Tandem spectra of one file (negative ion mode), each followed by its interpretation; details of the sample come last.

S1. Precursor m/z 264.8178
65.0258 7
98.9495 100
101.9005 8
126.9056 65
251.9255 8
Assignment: Likely inorganic or metal-containing ion. It comes off at 16.6 min. CE 37.

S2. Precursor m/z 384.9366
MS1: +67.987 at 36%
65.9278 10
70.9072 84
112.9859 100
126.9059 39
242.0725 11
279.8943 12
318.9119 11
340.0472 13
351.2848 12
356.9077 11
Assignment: Likely inorganic or metal-containing ion. It comes off at 16.7 min. CE 37.

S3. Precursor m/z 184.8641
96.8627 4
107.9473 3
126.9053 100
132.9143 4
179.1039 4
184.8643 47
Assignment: Likely inorganic or metal-containing ion. It comes off at 16.7 min. CE 37.

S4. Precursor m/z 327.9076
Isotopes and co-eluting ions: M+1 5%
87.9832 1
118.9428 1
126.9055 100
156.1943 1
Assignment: Likely inorganic or metal-containing ion. It comes off at 16.8 min. CE 37.

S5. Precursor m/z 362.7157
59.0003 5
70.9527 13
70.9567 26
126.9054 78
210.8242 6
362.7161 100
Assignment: Likely inorganic or metal-containing ion. It comes off at 16.7 min. CE 37.

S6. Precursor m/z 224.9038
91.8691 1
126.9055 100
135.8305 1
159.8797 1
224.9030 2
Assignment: Likely inorganic or metal-containing ion. It comes off at 16.6 min. CE 37.

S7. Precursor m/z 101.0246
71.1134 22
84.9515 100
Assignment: Ion formula probably C4H5O3-. This ion alone may not settle the call. The spectrum may be mixed. It comes off at 16.9 min. CE 37.

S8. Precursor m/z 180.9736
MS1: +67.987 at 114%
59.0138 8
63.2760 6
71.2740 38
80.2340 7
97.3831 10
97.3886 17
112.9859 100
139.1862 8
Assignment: Likely salt cluster ion: C3HO4F3Na-. A better scan would help confirm this. It comes off at 16.8 min. CE 37.

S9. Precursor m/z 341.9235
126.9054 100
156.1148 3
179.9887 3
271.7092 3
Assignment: Likely inorganic or metal-containing ion. It comes off at 16.7 min. CE 37.

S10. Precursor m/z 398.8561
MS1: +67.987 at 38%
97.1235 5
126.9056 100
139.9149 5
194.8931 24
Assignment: Likely inorganic or metal-containing ion. It comes off at 16.7 min. CE 37.

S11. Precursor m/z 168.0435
70.5998 2
72.6029 3
78.9593 100 O3P- (loss of C4H11NO)
87.4144 2
96.2330 2
137.9727 2
168.0440 4 C4H11NO4P- precursor
Assignment: Ion C4H11NO4P-, likely [M-H]- of C4H12NO4P; structure open. A better scan would help confirm this. It comes off at 16.8 min. CE 37.
Possible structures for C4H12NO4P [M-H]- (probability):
- 0.31 Demanyl phosphate, CN(C)CCOP(=O)(O)O
- 0.05 3-aminobutan-2-yl dihydrogen phosphate, CC(N)C(C)OP(=O)(O)O
- 0.64 something else

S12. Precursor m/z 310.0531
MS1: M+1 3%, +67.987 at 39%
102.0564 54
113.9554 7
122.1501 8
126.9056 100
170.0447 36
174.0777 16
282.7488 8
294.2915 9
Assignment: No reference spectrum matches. No formula scored well. It comes off at 16.8 min. CE 37.

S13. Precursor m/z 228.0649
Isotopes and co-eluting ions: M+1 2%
78.9593 100 O3P- metaphosphate
86.3030 9
107.2179 8
152.3553 8
168.0437 89 C4H11NO4P- (loss of C2H4O2)
Assignment: Likely Phosphocholine, C[N+](C)(C)CCOP(=O)([O-])O (C5H14NO4P, [M+HCOO]-). It comes off at 16.7 min. CE 37.
Possible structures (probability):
- 0.88 Phosphocholine, C[N+](C)(C)CCOP(=O)([O-])O as [M+HCOO]-
- 0.03 Demanyl phosphate, CN(C)CCOP(=O)(O)O as [M+CH3COO]-
- 0.09 something else

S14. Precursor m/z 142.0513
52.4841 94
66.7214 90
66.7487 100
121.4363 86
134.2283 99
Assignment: Ion formula probably C6H8NO3-. This ion alone may not settle the call. Much of the strong signal is not assigned to this ion. It comes off at 16.7 min. CE 37.

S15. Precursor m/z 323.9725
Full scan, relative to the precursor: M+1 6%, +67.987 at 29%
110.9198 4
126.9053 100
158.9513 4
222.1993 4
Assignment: Likely inorganic or metal-containing ion. It comes off at 16.9 min. CE 37.

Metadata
Source: Mus musculus
Mass spectrometer: Thermo Q Exactive Plus Orbitrap
Study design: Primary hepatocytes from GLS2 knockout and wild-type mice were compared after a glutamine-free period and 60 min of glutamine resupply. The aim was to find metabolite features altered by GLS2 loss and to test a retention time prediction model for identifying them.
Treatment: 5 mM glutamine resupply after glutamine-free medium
Genotype: wild type
Material: primary hepatocytes
Time: 60 min after glutamine
Sample: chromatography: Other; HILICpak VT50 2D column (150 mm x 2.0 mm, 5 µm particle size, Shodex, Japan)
Study: GLS2KO vs WT mouse hepatocytes
